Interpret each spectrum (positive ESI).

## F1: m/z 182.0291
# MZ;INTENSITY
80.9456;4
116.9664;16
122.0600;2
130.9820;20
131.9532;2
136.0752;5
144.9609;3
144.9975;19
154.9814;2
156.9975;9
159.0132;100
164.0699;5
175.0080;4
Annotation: Reads as inorganic or metal-containing ion. A better scan would help confirm this. Elutes at 21 s.

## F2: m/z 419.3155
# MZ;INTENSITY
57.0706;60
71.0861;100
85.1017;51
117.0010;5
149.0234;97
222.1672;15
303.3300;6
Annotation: Likely formula C26H42O4 ([M+H]+, ion C26H43O4+). Likely class: Benzene and substituted derivatives. Elutes at 25 s.
Candidates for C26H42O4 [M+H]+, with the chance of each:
  Diisononyl phthalate, CC(C)CCCCCCOC(=O)c1ccccc1C(=O)OCCCCCCC(C)C: 30%
  Bis(3,5,5-trimethylhexyl) phthalate, CC(CCOC(=O)c1ccccc1C(=O)OCCC(C)CC(C)(C)C)CC(C)(C)C: 5%
  bis(2,4-dimethylheptyl) benzene-1,2-dicarboxylate, CCCC(C)CC(C)COC(=O)c1ccccc1C(=O)OCC(C)CC(C)CCC: 3%
  something else: 62%
Peak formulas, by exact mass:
  57.0706 = C4H9+
  71.0861 = C5H11+
  85.1017 = C6H13+
  149.0234 = C8H5O3+

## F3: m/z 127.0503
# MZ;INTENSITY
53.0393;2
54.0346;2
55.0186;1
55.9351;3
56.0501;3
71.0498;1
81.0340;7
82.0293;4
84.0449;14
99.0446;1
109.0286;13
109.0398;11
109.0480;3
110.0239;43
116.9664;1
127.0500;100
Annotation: [M+H]+ of C5H6N2O2, probably Thymine, Cc1cnc(O)nc1O. Likely class: Diazines. Elutes at 24 s.
Candidates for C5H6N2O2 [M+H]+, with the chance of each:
  Thymine, Cc1cnc(O)nc1O: 89%
  something else: 11%
Peak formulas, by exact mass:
  53.0393 = C4H5+ (CH2N2O2 lost)
  54.0346 = C3H4N+ (C2H3NO2 lost)
  56.0501 = C3H6N+ (C2HNO2 lost)
  82.0293 = C4H4NO+ (CH3NO lost)
  84.0449 = C4H6NO+ (HNCO lost)
  109.0398 = C5H5N2O+ (H2O lost)
  110.0239 = C5H4NO2+ (NH3 lost)
  127.0500 = C5H7N2O2+ (precursor)

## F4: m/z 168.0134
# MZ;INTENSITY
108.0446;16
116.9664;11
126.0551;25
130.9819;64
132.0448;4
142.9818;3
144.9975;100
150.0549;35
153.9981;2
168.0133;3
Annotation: Reads as inorganic or metal-containing ion. A better scan would help confirm this. Elutes at 29 s.

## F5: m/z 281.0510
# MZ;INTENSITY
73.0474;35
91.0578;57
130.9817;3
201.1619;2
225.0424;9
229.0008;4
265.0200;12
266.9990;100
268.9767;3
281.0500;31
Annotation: Reads as siloxane background ion. Elutes at 25 s.

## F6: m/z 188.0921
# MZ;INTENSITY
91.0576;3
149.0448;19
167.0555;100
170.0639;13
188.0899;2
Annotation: Reads as siloxane background ion. Elutes at 26 s.

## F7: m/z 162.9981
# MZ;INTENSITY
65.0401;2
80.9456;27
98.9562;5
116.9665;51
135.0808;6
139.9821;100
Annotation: Reads as inorganic or metal-containing ion. Elutes at 40 s.

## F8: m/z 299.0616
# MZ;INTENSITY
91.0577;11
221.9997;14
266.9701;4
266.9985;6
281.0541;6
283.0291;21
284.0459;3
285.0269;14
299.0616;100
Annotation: Reads as metal adduct ion. Elutes at 31 s.

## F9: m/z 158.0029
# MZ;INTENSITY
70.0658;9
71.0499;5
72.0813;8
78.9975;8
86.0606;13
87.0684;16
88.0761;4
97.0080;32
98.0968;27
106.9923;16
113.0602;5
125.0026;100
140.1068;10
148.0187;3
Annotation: Unknown. Elutes at 33 s.

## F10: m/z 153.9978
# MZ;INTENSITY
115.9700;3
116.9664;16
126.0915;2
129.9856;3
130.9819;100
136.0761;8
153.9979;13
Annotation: Reads as inorganic or metal-containing ion. Elutes at 34 s.

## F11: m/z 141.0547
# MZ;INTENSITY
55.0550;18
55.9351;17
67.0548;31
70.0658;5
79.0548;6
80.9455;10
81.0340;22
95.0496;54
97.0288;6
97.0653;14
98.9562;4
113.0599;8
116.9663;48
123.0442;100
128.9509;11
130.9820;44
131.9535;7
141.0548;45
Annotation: Likely formula C7H8O3 ([M+H]+, ion C7H9O3+). Elutes at 23 s.
Candidates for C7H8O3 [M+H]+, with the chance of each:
  1-acetyl-3-oxabicyclo[3.1.0]hexan-2-one, CC(=O)C12CC1COC2=O: 8%
  4-(2-oxopropyl)-2H-furan-5-one, CC(=O)CC1=CCOC1=O: 5%
  2-(2-oxopropyl)-2H-furan-5-one, CC(=O)CC1C=CC(=O)O1: 5%
  something else: 82%
Peak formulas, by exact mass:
  55.0550 = C4H7+ (C3H2O3 lost)
  67.0548 = C5H7+ (C2H2O3 lost)
  79.0548 = C6H7+ (CH2O3 lost)
  81.0340 = C5H5O+ (C2H4O2 lost)
  95.0496 = C6H7O+ (CH2O2 lost)
  97.0288 = C5H5O2+ (C2H4O lost)
  97.0653 = C6H9O+ (CO2 lost)
  113.0599 = C6H9O2+ (CO lost)
  123.0442 = C7H7O2+ (H2O lost)
  141.0548 = C7H9O3+ (precursor)

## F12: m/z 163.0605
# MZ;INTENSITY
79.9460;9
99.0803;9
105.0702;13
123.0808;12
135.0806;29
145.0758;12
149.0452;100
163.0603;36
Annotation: Reads as siloxane background ion. Elutes at 26 s.

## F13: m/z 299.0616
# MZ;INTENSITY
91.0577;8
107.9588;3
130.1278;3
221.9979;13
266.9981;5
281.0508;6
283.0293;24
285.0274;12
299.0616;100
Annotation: Reads as metal adduct ion. Elutes at 36 s.

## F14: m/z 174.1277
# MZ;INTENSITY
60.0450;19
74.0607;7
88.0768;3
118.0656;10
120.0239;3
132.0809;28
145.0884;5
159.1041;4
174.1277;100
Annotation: [M+H]+ of C12H15N; best candidate, uncertain: 2,2,4-Trimethyl-1,2-dihydroquinoline, CC1=CC(C)(C)Nc2ccccc21. Elutes at 35 s.
Candidates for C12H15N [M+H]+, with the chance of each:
  2,2,4-Trimethyl-1,2-dihydroquinoline, CC1=CC(C)(C)Nc2ccccc21: 62%
  8-propyl-3,4-dihydroquinoline, CCCc1cccc2c1N=CCC2: 4%
  something else: 34%
Peak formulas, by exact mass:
  118.0656 = C8H8N+ (C4H8 lost)
  132.0809 = C9H10N+ (C3H6 lost)
  145.0884 = C10H11N+•
  159.1041 = C11H13N+•
  174.1277 = C12H16N+ (precursor)

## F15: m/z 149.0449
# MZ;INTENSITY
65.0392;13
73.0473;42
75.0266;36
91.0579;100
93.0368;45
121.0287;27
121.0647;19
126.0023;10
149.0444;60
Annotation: Unassigned. Elutes at 36 s.

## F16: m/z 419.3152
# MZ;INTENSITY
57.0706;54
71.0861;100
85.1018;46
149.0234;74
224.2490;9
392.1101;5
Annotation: Likely formula C26H42O4 ([M+H]+, ion C26H43O4+). Likely class: Benzene and substituted derivatives. Elutes at 30 s.
Candidates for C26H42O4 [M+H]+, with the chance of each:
  Diisononyl phthalate, CC(C)CCCCCCOC(=O)c1ccccc1C(=O)OCCCCCCC(C)C: 30%
  Bis(3,5,5-trimethylhexyl) phthalate, CC(CCOC(=O)c1ccccc1C(=O)OCCC(C)CC(C)(C)C)CC(C)(C)C: 5%
  bis(2,4-dimethylheptyl) benzene-1,2-dicarboxylate, CCCC(C)CC(C)COC(=O)c1ccccc1C(=O)OCC(C)CC(C)CCC: 3%
  something else: 62%
Peak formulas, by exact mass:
  57.0706 = C4H9+
  71.0861 = C5H11+
  85.1018 = C6H13+
  149.0234 = C8H5O3+

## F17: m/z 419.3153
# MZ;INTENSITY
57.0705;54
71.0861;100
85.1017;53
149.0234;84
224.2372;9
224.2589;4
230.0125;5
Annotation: Likely formula C26H42O4 ([M+H]+, ion C26H43O4+). Likely class: Benzene and substituted derivatives. Elutes at 36 s.
Candidates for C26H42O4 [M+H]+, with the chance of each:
  Diisononyl phthalate, CC(C)CCCCCCOC(=O)c1ccccc1C(=O)OCCCCCCC(C)C: 30%
  Bis(3,5,5-trimethylhexyl) phthalate, CC(CCOC(=O)c1ccccc1C(=O)OCCC(C)CC(C)(C)C)CC(C)(C)C: 5%
  bis(2,4-dimethylheptyl) benzene-1,2-dicarboxylate, CCCC(C)CC(C)COC(=O)c1ccccc1C(=O)OCC(C)CC(C)CCC: 3%
  something else: 62%
Peak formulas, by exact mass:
  57.0705 = C4H9+
  71.0861 = C5H11+
  85.1017 = C6H13+
  149.0234 = C8H5O3+

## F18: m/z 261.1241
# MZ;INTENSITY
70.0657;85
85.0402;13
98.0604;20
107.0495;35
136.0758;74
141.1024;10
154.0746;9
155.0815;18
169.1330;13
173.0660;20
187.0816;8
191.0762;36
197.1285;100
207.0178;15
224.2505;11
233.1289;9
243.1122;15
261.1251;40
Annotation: cyclo(tyrosyl-prolyl), O=C1NC(Cc2ccc(O)cc2)C(=O)N2CCCC12 or a close isomer (C14H16N2O3, [M+H]+). Likely class: Carboxylic acids and derivatives. Elutes at 23 s.
Candidates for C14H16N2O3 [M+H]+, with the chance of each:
  cyclo(tyrosyl-prolyl), O=C1NC(Cc2ccc(O)cc2)C(=O)N2CCCC12: 94%
  something else: 6%
Peak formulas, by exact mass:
  70.0657 = C4H8N+ (C10H9NO3 lost)
  85.0402 = C3H5N2O+ (C11H12O2 lost)
  98.0604 = C5H8NO+ (C9H9NO2 lost)
  107.0495 = C7H7O+ (C7H10N2O2 lost)
  136.0758 = C8H10NO+ (C6H7NO2 lost)
  141.1024 = C7H13N2O+ (C7H4O2 lost)
  155.0815 = C7H11N2O2+ (C7H6O lost)
  233.1289 = C13H17N2O2+ (CO lost)
  261.1251 = C14H17N2O3+ (precursor)

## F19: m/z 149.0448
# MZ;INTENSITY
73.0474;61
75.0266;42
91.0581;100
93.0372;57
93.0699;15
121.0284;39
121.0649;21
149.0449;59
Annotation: Not annotated. Elutes at 31 s.

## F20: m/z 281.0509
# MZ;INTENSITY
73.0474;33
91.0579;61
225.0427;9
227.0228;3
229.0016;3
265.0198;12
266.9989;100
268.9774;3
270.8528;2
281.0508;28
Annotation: Reads as siloxane background ion. Elutes at 36 s.

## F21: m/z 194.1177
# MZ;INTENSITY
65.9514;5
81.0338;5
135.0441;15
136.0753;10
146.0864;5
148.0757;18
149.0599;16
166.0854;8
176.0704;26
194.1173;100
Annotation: Composition C11H16NO2+; not identified further. Elutes at 27 s.
Candidates, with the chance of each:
  Dioxethedrin, CCNC(C)C(O)c1ccc(O)c(O)c1 as [M+H-H2O]+: 29%
  Ethyl 2-(ethylamino)benzoate, CCNc1ccccc1C(=O)OCC as [M+H]+: 5%
  ethyl 2-methoxy-3-methylbenzenecarboximidate, CCOC(=N)c1cccc(C)c1OC as [M+H]+: 3%
  something else: 63%
Peak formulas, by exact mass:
  81.0338 = C5H5O+ (C6H11NO lost)
  135.0441 = C8H7O2+ (C3H9N lost)
  136.0753 = C8H10NO+ (C3H6O lost)
  148.0757 = C9H10NO+ (C2H6O lost)
  149.0599 = C9H9O2+ (C2H7N lost)
  194.1173 = C11H16NO2+ (precursor)

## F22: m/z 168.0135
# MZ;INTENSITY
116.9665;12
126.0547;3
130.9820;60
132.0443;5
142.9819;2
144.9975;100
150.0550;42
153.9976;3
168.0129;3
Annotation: Reads as inorganic or metal-containing ion. A better scan would help confirm this. Elutes at 34 s.

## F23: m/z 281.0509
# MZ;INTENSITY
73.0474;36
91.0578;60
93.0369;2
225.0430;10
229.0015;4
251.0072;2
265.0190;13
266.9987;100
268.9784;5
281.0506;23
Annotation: Reads as siloxane background ion. Elutes at 31 s.

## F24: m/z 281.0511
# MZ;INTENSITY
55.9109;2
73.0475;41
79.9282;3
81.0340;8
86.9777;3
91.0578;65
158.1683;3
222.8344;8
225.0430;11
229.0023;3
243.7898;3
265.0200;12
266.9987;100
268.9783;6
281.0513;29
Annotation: Reads as siloxane background ion. Elutes at 20 s.

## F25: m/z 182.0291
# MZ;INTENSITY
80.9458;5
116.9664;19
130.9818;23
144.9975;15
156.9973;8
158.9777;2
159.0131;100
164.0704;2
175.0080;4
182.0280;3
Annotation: Reads as inorganic or metal-containing ion. A better scan would help confirm this. Elutes at 31 s.

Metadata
The study covers: Botrytis cinerea, Bacillus subtilis
MS platform: Q Exactive HF
Preparation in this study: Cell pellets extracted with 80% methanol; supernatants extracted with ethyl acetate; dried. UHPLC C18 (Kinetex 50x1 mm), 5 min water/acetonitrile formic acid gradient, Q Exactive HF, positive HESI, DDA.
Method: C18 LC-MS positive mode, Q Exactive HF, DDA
Title: Botrytis-Bacillus - Interaction
MassIVE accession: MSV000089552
